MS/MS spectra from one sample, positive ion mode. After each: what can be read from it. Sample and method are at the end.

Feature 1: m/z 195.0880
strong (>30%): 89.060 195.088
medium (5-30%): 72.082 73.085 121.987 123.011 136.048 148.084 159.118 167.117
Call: Best ion formula, uncertain: C7H16NO3S+. What was isolated is the M+1 isotope of that ion. The spectrum may be mixed. Observed at 0.5 min. CE 35.

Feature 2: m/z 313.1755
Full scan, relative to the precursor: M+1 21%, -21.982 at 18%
strong (>30%): 91.055 [C7H7+] 193.133 [C11H17N2O+] 313.175 [precursor]
medium (5-30%): 56.050 [C3H6N+] 164.107 [C10H14NO+] 176.107 [C11H14NO+] 221.128 [C12H17N2O2+] 228.007 239.139 [C12H19N2O3+] 295.165 [C15H23N2O4+]
Call: Best ion formula, uncertain: C15H25N2O5+. (p = 0.51). Observed at 1.1 min. CE 35.

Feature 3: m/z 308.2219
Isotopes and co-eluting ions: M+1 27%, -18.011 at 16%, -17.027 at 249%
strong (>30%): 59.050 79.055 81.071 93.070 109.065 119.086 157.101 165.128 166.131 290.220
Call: By mass alone: 165.128 C11H17O+, 119.086 C9H11+, 109.065 C7H9O+, 93.070 C7H9+, 79.055 C6H7+. Observed at 1.5 min. CE 35.

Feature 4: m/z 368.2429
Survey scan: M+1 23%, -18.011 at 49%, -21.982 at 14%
strong (>30%): 215.007 215.020 217.107 [C10H17O5+]
medium (5-30%): 59.050 [C3H7O+] 67.055 [C5H7+] 79.055 [C6H7+] 81.070 [C6H9+] 93.070 [C7H9+] 107.086 [C8H11+] 131.085 [C10H11+]
Call: Likely formula C20H30O5 ([M+NH4]+, ion C20H34NO5+). (p = 0.85). Observed at 1.5 min. CE 35.

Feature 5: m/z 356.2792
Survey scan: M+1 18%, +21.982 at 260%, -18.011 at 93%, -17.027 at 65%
strong (>30%): 59.050 [C3H7O+] 69.071 [C5H9+] 79.055 [C6H7+] 81.070 [C6H9+] 119.086 [C9H11+] 209.117 253.009 275.201 [C18H27O2+] 311.185 338.181
Call: Best ion formula, uncertain: C20H38NO4+. (p = 0.86). Observed at 1.5 min. CE 35.

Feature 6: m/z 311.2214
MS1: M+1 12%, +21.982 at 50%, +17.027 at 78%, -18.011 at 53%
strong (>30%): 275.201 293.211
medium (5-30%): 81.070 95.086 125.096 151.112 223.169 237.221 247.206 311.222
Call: Ion formula C18H31O4+; adduct and structure open. Observed at 1.7 min. CE 35.

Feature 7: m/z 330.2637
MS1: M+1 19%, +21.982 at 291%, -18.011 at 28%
strong (>30%): 79.055 [C6H7+] 81.071 [C6H9+] 91.055 [C7H7+] 95.086 [C7H11+] 215.134 215.147 277.216 [C18H29O2+] 330.262 [precursor]
medium (5-30%): 267.160 294.243
Call: Best ion formula, uncertain: C18H36NO4+. (p = 0.86). Observed at 1.7 min. CE 35.

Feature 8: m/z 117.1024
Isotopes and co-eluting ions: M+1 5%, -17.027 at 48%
strong (>30%): 72.045 [C3H6NO+] 74.097 [C4H12N+] 100.076 [C5H10NO+] 117.103 [precursor]
weak (<5%): 99.045
Call: Likely 1,1-diethylurea, CCN(CC)C(N)=O (C5H12N2O, [M+H]+). Class: Organic carbonic acids and derivatives. (p = 0.75). Observed at 2.1 min. CE 35.
Candidates for C5H12N2O [M+H]+, with the chance of each: 0.75 1,1-diethylurea, CCN(CC)C(N)=O; 0.25 something else

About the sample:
Mass spectrometer: Q Exactive
Preparation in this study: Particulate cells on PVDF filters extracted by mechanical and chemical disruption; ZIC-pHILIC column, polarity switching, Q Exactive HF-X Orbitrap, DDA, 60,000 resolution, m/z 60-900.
Setting: Puget Sound seawater, 8 m depth, summer
Material: marine particulate matter on filter
Treatment: 13C7,15N-labelled homarine
Latitude and longitude as deposited: 48.15 N, 123.01 W
Dose: 90 nM
Time: 48 hours
Method: HILIC positive mode DDA
Dataset: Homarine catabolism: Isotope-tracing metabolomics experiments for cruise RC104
